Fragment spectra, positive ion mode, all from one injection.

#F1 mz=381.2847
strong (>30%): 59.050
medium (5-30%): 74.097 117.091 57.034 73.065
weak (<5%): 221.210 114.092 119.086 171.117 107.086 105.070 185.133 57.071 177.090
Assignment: By mass alone: 117.091 C6H13O2+, 74.097 C4H12N+, 73.065 C4H9O+, 59.050 C3H7O+, 57.034 C3H5O+. Retention 6.6 min.

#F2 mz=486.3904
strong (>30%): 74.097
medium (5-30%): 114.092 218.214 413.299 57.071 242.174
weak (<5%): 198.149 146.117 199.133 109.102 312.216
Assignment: By mass alone: 114.092 C6H12NO+, 74.097 C4H12N+, 57.071 C4H9+. Formula candidates: C26H52N3O5+ (score 0.43, explains 52%). Retention 6.7 min.

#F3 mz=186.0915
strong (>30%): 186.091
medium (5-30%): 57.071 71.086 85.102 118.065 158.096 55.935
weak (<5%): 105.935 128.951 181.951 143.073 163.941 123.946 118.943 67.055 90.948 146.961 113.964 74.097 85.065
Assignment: Best ion formula, uncertain: C12H12NO+. Retention 7.2 min.

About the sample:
Source given for the study: environmental samples
Mass spectrometer: Q Exactive HF
Preparation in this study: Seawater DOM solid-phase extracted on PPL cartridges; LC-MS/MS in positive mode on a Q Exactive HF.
Method: LC-MS/MS positive mode, Q Exactive HF
Setting: ocean cast 12
Extract: PPL solid-phase extraction
Material: seawater dissolved organic matter
Study: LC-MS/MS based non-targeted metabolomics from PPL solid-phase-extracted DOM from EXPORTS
